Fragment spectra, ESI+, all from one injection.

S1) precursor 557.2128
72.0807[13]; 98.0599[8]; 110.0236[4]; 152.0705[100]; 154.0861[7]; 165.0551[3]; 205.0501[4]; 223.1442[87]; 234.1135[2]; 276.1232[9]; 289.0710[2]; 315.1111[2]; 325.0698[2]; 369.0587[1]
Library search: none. Formula: undetermined. Small ions: 154.0861 C8H12NO2+, 152.0705 C8H10NO2+, 98.0599 C5H8NO+, 72.0807 C4H10N+. Eluted at 5.9 min.

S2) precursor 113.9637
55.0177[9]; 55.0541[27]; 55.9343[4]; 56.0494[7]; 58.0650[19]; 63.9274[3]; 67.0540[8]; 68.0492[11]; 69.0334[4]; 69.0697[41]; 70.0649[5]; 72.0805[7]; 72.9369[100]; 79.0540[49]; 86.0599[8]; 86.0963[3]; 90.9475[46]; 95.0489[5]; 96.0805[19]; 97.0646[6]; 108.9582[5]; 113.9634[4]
Probably not a sample metabolite as such: iron adduct ion, FeC2H4NO+. A better scan would help confirm this. Confidence 0.95. Eluted at 5.9 min.

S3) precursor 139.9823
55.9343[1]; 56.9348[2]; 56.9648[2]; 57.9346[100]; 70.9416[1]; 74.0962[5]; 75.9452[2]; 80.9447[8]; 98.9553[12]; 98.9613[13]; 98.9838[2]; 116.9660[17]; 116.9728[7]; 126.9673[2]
Likely inorganic or metal-containing ion. Confidence 0.80. Eluted at 5.9 min.

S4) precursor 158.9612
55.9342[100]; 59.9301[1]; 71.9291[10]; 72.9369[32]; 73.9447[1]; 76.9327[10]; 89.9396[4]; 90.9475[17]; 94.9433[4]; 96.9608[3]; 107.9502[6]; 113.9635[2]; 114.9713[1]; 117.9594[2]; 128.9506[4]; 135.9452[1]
Likely inorganic or metal-containing ion. Confidence 0.80. Eluted at 5.9 min.

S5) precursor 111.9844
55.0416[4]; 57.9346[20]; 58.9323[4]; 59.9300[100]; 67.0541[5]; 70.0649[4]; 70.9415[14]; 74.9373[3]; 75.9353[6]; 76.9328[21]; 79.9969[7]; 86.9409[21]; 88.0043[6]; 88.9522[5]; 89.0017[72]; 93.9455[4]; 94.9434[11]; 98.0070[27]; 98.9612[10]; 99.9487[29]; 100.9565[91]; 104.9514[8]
Likely inorganic or metal-containing ion. Confidence 0.80. Eluted at 5.9 min.

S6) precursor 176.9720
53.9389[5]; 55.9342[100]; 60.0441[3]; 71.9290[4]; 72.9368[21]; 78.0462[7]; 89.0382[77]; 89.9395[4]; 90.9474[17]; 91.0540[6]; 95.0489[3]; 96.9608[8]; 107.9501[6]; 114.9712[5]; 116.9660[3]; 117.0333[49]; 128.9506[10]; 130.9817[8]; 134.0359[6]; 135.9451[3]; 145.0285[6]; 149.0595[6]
Likely inorganic or metal-containing ion. Confidence 0.80. Eluted at 5.9 min.

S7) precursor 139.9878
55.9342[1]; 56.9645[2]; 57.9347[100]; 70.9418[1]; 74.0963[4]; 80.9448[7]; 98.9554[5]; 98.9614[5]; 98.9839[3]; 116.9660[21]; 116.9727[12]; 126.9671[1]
Likely inorganic or metal-containing ion. Confidence 0.80. Eluted at 5.9 min.

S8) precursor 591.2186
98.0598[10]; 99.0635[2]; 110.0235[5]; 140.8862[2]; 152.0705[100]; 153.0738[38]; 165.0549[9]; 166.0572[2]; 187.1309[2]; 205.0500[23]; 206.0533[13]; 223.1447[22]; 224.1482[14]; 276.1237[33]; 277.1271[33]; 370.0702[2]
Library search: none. Formula: undetermined. Small ions: 152.0705 C8H10NO2+, 98.0598 C5H8NO+. Eluted at 5.9 min.

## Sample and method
Organism: Piper
MS platform: Orbitrap ID-X
Preparation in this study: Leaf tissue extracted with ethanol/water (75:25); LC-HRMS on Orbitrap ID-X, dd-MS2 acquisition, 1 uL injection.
Sample metadata: extract: ethanol/water 75:25; method: LC-HRMS Orbitrap ID-X, dd-MS2, 1 uL injection; material: leaf
Title: Piper Plants LC-HRMS Screening
